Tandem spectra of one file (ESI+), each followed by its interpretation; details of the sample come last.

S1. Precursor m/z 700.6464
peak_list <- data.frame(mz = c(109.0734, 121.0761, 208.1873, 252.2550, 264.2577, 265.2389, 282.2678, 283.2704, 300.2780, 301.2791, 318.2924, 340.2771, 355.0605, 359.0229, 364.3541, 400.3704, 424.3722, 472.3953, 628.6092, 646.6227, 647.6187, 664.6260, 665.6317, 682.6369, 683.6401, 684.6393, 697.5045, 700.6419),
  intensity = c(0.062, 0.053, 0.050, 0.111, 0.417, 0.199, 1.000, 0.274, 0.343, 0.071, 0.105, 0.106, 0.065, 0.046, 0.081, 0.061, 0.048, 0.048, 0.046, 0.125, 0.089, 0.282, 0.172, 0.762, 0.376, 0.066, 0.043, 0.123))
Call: Best ion formula, uncertain: C42H86NO6+. This scan alone may not settle the call. Elutes at 440 s.

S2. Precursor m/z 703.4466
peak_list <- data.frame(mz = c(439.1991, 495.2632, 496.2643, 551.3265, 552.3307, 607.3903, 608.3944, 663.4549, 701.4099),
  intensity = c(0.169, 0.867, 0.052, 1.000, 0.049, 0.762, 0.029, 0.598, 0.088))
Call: Best ion formula, uncertain: C42H65NaO5P+. Elutes at 510 s.
Annotated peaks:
663.4549 = C42H64O4P+ (loss of HNaO)
551.3265 = C32H49NaO4P+ (loss of C10H16O)
495.2632 = C28H41NaO4P+

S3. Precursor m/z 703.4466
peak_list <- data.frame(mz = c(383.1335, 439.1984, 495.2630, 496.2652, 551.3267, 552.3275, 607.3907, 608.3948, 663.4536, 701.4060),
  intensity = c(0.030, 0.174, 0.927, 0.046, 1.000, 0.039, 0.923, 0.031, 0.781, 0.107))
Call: Best ion formula, uncertain: C42H65NaO5P+. Elutes at 507 s.
Annotated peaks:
663.4536 = C42H64O4P+ (loss of HNaO)
607.3907 = C38H56O4P+ (loss of C4H9NaO)
551.3267 = C32H49NaO4P+ (loss of C10H16O)
495.2630 = C28H41NaO4P+

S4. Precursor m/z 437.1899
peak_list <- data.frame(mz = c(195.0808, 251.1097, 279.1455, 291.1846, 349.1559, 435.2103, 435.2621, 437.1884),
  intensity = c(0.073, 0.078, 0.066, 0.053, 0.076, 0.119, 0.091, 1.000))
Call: Best ion formula, uncertain: C25H29N2O3S+. This scan alone may not settle the call. Elutes at 543 s.

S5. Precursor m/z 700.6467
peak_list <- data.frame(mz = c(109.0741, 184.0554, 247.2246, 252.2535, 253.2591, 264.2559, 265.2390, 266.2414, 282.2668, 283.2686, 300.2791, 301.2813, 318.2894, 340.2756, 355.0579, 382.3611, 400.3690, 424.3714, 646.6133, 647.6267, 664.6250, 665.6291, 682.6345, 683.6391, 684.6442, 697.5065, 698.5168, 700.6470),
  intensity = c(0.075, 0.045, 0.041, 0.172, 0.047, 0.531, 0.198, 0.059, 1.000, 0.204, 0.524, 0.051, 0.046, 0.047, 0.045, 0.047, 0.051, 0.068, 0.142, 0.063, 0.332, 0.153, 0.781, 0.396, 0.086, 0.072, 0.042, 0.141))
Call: Best ion formula, uncertain: C42H86NO6+. This scan alone may not settle the call. Elutes at 441 s.

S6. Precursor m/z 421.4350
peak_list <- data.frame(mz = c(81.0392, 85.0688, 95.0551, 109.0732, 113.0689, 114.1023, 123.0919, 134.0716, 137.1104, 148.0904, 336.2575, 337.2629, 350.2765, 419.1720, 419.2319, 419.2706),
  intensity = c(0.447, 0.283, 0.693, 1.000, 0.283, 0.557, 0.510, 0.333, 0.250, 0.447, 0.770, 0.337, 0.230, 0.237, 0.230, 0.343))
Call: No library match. No confident formula. Low-mass fragments fit 134.0716 C7H8N3+, 123.0919 C7H11N2+, 114.1023 C5H12N3+. Elutes at 468 s.

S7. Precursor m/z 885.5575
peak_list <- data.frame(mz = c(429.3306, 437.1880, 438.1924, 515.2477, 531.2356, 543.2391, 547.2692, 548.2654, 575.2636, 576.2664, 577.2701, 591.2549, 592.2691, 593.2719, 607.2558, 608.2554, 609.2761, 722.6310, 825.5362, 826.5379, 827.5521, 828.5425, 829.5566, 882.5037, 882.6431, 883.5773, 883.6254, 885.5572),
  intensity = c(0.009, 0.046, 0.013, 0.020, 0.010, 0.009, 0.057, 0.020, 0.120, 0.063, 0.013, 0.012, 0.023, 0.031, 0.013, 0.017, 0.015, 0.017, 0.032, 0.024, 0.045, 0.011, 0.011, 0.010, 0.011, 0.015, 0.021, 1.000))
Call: Best ion formula, uncertain: C55H73N4O6+. This spectrum alone may not be enough to confirm it. Elutes at 440 s.

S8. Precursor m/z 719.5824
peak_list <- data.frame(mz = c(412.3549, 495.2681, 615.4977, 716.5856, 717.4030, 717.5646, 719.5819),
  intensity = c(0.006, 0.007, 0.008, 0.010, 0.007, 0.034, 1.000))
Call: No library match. Formula candidates: C44H79O7+ 0.10. Elutes at 467 s.

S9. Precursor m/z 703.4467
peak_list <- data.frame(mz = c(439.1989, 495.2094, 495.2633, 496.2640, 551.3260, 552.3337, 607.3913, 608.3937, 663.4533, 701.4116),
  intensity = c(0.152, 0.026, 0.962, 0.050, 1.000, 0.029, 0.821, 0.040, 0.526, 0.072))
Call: Best ion formula, uncertain: C42H65NaO5P+. Elutes at 509 s.
Annotated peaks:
607.3913 = C38H56O4P+ (loss of C4H9NaO)
551.3260 = C32H49NaO4P+ (loss of C10H16O)
495.2633 = C28H41NaO4P+

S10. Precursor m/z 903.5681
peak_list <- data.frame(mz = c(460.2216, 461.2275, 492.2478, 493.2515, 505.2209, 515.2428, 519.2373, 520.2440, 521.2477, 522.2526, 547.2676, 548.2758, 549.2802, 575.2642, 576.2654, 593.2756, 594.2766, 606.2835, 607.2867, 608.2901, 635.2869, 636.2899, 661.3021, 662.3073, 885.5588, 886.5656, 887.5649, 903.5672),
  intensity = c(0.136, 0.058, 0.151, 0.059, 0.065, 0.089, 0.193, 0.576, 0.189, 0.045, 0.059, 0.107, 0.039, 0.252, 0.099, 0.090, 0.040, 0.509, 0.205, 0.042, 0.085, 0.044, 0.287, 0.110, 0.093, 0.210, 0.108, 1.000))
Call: Likely formula C55H74N4O7 ([M+H]+, ion C55H75N4O7+). This scan alone may not settle the call. Elutes at 531 s.
Annotated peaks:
903.5672 = precursor
661.3021 = C39H41N4O6+
635.2869 = C37H39N4O6+
593.2756 = C35H37N4O5+
575.2642 = C35H35N4O4+
548.2758 = C31H38N3O6+
520.2440 = C29H34N3O6+
519.2373 = C31H35O7+
492.2478 = C28H34N3O5+
460.2216 = C24H32N2O7+•

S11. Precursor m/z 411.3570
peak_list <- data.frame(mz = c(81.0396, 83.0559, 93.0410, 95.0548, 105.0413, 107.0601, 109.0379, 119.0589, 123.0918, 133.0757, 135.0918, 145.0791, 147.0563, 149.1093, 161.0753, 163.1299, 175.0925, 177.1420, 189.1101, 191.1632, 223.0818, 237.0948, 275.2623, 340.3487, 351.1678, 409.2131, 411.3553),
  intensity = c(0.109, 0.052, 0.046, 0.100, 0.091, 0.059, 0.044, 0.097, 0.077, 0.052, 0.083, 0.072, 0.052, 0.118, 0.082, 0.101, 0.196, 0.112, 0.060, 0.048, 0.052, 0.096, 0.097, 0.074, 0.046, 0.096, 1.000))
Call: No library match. No confident formula. Low-mass fragments fit 135.0918 C8H11N2+, 133.0757 C8H9N2+, 123.0918 C7H11N2+, 107.0601 C6H7N2+. Elutes at 476 s.

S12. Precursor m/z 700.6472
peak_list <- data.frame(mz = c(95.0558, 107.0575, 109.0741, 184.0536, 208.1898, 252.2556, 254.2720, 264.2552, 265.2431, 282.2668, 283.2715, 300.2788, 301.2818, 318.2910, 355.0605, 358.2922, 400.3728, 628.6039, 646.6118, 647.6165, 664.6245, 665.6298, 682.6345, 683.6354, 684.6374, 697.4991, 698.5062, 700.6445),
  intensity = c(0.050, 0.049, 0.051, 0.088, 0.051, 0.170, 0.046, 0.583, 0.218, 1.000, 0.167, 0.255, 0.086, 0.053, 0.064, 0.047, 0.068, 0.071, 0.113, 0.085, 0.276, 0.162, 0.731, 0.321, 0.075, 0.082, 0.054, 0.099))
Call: Best ion formula, uncertain: C42H86NO6+. This scan alone may not settle the call. Much of the strong signal is not assigned to this ion. Elutes at 439 s.

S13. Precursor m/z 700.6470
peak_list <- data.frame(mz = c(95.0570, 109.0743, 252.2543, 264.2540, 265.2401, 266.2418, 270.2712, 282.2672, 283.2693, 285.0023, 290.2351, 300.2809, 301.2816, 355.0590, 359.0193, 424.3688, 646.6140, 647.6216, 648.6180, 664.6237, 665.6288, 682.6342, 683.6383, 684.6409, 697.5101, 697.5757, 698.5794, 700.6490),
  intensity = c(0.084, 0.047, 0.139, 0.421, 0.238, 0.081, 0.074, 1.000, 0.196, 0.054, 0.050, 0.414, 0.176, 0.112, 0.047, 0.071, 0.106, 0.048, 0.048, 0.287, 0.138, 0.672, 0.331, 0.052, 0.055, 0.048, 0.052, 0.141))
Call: Best ion formula, uncertain: C42H86NO6+. This scan alone may not settle the call. Elutes at 445 s.

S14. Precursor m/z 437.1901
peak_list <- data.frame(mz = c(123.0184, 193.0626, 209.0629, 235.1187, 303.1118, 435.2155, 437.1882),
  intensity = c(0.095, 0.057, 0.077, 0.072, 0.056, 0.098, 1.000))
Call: Best ion formula, uncertain: C25H29N2O3S+. This scan alone may not settle the call. Elutes at 544 s.

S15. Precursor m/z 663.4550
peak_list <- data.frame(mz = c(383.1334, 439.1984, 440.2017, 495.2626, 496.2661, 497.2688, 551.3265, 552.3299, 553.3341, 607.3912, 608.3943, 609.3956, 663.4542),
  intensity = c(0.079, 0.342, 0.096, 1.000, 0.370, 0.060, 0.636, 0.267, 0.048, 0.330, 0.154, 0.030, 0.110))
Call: Ion formula C42H64O4P+; adduct and structure open. This scan alone may not settle the call. Elutes at 501 s.

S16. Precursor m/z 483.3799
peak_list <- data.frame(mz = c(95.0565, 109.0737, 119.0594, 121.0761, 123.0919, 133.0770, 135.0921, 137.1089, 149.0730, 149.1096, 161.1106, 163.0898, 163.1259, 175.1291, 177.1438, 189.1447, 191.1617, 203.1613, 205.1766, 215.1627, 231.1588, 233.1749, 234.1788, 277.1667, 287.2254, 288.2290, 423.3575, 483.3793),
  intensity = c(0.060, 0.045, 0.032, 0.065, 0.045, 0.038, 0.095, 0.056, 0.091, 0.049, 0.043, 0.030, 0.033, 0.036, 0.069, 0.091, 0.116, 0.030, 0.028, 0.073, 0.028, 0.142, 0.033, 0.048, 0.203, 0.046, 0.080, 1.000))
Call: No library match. No confident formula. Losses from the precursor: C2H4O2 to 423.3575. Low-mass fragments fit 135.0921 C8H11N2+, 123.0919 C7H11N2+, 121.0761 C7H9N2+. Elutes at 425 s.

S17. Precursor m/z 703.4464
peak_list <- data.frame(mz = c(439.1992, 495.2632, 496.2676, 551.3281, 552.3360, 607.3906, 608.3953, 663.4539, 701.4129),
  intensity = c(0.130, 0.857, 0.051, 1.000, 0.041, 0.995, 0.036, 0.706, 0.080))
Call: Best ion formula, uncertain: C42H65NaO5P+. Elutes at 505 s.
Annotated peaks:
663.4539 = C42H64O4P+ (loss of HNaO)
551.3281 = C34H48O4P+ (loss of C8H17NaO)
495.2632 = C28H41NaO4P+

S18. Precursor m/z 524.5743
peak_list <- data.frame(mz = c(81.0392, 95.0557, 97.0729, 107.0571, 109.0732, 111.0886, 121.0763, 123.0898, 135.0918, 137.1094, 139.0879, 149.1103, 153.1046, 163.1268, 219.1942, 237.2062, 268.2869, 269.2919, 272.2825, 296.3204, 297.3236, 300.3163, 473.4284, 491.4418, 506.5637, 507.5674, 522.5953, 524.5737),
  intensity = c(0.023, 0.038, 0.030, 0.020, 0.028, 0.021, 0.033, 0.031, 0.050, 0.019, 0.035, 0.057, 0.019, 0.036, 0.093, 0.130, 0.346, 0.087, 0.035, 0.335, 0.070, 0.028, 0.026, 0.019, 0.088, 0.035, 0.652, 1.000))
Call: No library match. No confident formula. Losses from the precursor: H2O to 506.5637. Low-mass fragments fit 135.0918 C8H11N2+, 121.0763 C7H9N2+. Elutes at 423 s.

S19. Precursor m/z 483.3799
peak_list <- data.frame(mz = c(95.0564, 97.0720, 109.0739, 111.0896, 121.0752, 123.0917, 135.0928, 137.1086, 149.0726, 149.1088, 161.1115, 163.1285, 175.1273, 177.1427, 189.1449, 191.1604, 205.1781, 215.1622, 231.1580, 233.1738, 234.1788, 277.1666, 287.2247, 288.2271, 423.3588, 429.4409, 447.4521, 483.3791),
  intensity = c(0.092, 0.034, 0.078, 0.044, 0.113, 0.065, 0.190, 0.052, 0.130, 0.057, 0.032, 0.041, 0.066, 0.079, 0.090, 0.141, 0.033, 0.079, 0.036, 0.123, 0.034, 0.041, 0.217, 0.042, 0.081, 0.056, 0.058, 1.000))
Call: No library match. No confident formula. Losses from the precursor: C2H4O2 to 423.3588. Low-mass fragments fit 123.0917 C7H11N2+. Elutes at 428 s.

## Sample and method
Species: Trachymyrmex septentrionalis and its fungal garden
Mass spectrometer: impact HD
Study design: Extracts of Trachymyrmex septentrionalis fungus gardens were collected on sampling trips in New Jersey (2017) and North Carolina (2019) and profiled by LC-MS/MS. The design is observational, comparing sampling region and garden chamber, with blanks, QC and standards included.
Material: fungus garden
Extract: dichloromethane:methanol 2:1
Latitude and longitude as deposited: 34.59 N, 78.45 W
Title: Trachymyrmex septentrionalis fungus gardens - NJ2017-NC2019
